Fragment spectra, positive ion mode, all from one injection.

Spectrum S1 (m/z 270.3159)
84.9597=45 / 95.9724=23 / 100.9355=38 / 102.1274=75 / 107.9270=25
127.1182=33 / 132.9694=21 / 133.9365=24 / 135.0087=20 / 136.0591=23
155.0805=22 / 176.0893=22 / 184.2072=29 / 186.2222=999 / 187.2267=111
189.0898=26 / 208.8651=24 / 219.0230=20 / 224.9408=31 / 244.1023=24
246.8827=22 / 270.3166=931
Ion formula C18H40N+; adduct and structure open. Likely class: Organonitrogen compounds. A better scan would help confirm this. tR 313 s.
Assigned peaks: 102.1274: C6H16N+; 186.2222: C12H28N+ loss of C6H12; 270.3166: C18H40N+ precursor

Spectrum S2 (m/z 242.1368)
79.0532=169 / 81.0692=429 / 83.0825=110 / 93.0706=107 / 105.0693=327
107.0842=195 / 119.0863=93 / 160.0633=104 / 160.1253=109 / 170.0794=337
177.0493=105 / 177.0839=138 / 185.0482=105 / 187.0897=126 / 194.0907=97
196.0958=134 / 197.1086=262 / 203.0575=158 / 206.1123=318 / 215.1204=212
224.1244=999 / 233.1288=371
Mass differences fit C2H6O to 196.0958. Small ions: 105.0693 C8H9+, 81.0692 C6H9+. No confident formula. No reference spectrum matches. tR 295 s.

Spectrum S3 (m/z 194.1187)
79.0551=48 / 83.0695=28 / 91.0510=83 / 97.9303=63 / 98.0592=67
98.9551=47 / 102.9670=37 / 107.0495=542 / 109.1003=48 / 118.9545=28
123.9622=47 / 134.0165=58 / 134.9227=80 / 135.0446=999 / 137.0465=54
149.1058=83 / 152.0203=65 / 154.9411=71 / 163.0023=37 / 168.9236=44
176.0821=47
Ion formula C11H16NO2+; adduct and structure open. A better scan would help confirm this. tR 302 s.
Assigned peaks: 79.0551: C6H7+; 98.0592: C5H8NO+ loss of C6H8O; 107.0495: C7H7O+ loss of C4H9NO; 109.1003: C8H13+ loss of C3H3NO2; 135.0446: C8H7O2+ loss of C3H9N

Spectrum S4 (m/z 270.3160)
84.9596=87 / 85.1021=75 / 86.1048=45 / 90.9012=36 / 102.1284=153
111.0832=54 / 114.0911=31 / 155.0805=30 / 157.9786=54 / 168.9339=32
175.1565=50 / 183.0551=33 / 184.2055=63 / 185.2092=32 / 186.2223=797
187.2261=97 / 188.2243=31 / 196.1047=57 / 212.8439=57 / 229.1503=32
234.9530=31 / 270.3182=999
Small ions: 102.1284 C6H16N+, 85.1021 C6H13+. Tentative formulas, best first: C18H40N+, score 0.48. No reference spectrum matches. tR 312 s.

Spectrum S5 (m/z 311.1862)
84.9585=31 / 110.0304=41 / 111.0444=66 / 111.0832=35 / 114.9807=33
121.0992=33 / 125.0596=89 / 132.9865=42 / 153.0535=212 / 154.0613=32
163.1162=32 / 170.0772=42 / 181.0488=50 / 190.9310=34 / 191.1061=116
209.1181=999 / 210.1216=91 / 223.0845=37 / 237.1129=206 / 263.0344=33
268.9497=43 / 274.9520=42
Best ion formula, uncertain: C17H27O5+. A better scan would help confirm this. tR 309 s.
Assigned peaks: 111.0444: C6H7O2+; 125.0596: C7H9O2+; 181.0488: C9H9O4+; 191.1061: C12H15O2+; 209.1181: C12H17O3+; 237.1129: C13H17O4+ loss of C4H10O
Structure candidates for C17H26O5 [M+H]+, most likely first: COCCCOc1cc(CC(C(=O)O)C(C)C)ccc1OC: 12%; none of these: 88%

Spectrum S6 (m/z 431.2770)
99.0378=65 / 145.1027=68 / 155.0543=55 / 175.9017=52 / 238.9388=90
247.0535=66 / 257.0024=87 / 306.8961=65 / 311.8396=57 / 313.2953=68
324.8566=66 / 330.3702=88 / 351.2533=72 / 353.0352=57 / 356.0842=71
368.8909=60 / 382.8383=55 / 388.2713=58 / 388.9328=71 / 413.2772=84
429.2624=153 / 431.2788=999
Ion formula C24H40NaO5+; adduct and structure open. A better scan would help confirm this. tR 290 s.

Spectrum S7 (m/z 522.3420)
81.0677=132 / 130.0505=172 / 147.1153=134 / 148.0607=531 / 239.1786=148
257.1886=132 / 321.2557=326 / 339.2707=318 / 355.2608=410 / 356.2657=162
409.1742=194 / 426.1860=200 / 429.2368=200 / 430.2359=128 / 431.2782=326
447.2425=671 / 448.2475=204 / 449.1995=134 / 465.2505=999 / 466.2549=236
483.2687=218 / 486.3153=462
Best ion formula, uncertain: C29H48NO7+. Much of the strong signal is not assigned to this ion. tR 296 s.

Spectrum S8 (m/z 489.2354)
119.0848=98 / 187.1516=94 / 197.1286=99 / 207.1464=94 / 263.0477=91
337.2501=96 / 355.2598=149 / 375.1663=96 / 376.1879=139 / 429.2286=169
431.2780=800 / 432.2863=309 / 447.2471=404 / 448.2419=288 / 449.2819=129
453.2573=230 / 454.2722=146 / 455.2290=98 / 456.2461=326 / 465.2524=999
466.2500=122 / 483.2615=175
Mass differences fit HCl to 453.2573. Small ions: 119.0848 C9H11+. No confident formula. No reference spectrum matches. tR 296 s.

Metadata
Species: Bifidobacterium longum
Instrument: maXis
Study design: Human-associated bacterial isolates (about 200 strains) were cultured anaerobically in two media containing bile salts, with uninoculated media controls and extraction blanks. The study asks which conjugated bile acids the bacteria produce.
Sample metadata: extract: methanol; time: 72 h anaerobic incubation; material: bacterial culture; strain: Bifidobacterium longum subsp. longum 35B; medium: fecal culture medium with bile salts; method: polar C18 reverse phase, positive ESI, maXis Q-ToF
Data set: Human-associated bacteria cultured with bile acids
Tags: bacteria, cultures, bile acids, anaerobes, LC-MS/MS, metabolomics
